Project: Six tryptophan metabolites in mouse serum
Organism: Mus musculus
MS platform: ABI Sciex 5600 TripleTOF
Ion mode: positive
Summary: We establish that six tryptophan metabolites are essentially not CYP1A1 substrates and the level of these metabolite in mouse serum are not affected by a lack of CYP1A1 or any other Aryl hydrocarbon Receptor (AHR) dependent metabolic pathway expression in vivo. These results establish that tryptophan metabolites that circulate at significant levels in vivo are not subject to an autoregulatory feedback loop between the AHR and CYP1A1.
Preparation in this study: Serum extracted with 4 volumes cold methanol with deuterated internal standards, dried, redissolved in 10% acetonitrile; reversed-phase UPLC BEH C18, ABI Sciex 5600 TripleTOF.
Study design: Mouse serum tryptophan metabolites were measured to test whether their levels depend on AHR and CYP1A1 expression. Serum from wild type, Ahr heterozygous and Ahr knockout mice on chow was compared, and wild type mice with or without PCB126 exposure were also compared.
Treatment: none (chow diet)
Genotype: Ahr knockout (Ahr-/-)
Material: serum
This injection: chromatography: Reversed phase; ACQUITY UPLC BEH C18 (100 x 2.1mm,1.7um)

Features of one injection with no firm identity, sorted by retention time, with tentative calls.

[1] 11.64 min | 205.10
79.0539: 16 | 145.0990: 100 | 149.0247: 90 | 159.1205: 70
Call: Reads as inorganic or metal-containing ion. A better scan would help confirm this. (p = 0.78)

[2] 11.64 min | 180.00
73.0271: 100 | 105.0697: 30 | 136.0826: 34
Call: Reads as inorganic or metal-containing ion. A better scan would help confirm this. (p = 0.78)

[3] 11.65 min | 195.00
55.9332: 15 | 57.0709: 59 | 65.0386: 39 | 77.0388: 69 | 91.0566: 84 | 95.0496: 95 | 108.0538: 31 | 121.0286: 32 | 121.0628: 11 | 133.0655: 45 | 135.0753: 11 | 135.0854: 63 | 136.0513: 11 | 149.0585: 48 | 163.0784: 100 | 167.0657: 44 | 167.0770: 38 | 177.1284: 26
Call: No confident match or formula.

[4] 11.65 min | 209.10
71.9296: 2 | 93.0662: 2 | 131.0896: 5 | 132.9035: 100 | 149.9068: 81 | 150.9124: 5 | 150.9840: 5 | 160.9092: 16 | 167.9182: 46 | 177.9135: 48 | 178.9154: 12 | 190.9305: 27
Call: Reads as inorganic or metal-containing ion. (p = 0.80)

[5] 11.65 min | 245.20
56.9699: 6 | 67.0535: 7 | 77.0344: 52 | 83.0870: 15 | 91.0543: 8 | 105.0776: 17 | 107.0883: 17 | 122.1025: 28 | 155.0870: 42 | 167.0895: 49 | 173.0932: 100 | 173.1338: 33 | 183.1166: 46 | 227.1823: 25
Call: Reads as inorganic or metal-containing ion. A better scan would help confirm this. (p = 0.78)

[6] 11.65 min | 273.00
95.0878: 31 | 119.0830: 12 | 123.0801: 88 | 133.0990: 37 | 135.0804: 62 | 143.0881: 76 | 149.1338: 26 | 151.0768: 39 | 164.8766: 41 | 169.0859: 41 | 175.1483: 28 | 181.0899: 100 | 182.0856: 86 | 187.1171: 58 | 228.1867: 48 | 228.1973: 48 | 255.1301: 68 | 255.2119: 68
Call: No confident match or formula.

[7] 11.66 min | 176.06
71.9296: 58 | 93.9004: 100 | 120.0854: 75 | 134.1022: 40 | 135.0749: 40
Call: Reads as inorganic or metal-containing ion. A better scan would help confirm this. (p = 0.78)

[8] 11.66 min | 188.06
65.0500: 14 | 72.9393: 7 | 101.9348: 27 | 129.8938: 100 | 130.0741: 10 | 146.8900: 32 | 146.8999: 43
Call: Reads as inorganic or metal-containing ion. (p = 0.80)

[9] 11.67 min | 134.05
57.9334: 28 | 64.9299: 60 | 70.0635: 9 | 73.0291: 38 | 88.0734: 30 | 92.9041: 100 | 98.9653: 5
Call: Reads as inorganic or metal-containing ion. A better scan would help confirm this. (p = 0.78)

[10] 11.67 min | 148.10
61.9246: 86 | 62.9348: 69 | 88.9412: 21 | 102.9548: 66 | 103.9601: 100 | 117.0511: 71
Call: Reads as inorganic or metal-containing ion. (p = 0.80)

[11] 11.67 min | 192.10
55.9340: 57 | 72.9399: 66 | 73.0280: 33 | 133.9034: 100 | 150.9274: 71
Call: Reads as inorganic or metal-containing ion. A better scan would help confirm this. (p = 0.78)

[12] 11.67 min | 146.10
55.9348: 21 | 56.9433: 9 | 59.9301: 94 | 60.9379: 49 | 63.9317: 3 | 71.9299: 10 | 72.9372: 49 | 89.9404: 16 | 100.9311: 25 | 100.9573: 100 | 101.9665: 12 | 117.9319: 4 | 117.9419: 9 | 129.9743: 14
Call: Reads as inorganic or metal-containing ion. (p = 0.80)

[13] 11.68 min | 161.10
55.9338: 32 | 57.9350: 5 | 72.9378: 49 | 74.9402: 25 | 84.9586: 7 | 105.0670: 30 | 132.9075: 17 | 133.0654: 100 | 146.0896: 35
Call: Reads as inorganic or metal-containing ion. A better scan would help confirm this. (p = 0.78)

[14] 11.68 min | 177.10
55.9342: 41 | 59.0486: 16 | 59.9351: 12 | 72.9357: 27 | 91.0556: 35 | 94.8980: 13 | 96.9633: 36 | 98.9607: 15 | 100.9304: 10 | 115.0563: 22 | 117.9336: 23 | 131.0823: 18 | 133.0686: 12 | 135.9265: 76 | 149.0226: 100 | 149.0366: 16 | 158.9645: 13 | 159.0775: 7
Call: Reads as inorganic or metal-containing ion. A better scan would help confirm this. (p = 0.78)

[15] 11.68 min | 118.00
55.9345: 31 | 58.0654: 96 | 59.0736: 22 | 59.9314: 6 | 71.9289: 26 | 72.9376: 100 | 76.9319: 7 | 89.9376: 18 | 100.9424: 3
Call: Reads as inorganic or metal-containing ion. (p = 0.80)

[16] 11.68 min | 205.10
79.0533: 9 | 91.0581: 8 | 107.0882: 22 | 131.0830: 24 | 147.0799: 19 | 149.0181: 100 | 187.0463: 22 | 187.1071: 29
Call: Reads as inorganic or metal-containing ion. A better scan would help confirm this. (p = 0.78)

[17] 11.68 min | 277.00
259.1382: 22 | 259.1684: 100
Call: Reads as inorganic or metal-containing ion. A better scan would help confirm this. (p = 0.78)

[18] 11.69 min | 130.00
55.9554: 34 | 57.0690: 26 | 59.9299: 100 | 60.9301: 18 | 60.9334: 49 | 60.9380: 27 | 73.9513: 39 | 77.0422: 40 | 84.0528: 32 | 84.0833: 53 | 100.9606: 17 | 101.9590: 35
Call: Reads as inorganic or metal-containing ion. A better scan would help confirm this. (p = 0.78)

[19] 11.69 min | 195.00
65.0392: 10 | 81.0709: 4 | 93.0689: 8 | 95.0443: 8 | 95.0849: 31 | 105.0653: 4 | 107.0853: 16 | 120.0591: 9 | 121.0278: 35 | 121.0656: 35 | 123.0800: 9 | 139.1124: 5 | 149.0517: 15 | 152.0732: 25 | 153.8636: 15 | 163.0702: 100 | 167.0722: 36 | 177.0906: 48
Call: Not annotated.

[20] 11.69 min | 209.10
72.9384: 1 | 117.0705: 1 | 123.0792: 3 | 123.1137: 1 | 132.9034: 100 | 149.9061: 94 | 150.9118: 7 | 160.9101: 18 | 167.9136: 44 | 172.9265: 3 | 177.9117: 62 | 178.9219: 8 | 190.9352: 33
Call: Reads as inorganic or metal-containing ion. (p = 0.80)

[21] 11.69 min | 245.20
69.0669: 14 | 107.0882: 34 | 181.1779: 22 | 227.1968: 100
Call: Reads as inorganic or metal-containing ion. A better scan would help confirm this. (p = 0.78)

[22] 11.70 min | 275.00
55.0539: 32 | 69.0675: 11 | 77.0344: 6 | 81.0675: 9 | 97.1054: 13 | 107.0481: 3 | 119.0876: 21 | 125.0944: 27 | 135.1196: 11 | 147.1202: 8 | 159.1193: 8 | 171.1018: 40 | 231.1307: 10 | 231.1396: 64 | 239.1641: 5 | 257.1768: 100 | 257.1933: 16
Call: By mass alone: 55.0539 C4H7+.

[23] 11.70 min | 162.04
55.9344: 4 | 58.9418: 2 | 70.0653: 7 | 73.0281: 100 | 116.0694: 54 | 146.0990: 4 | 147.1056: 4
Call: By mass alone: 73.0281 C3H5O2+.

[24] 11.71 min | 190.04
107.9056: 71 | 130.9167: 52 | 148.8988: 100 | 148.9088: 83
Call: Reads as inorganic or metal-containing ion. A better scan would help confirm this. (p = 0.78)

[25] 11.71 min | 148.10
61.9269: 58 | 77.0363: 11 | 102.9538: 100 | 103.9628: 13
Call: Reads as inorganic or metal-containing ion. A better scan would help confirm this. (p = 0.78)
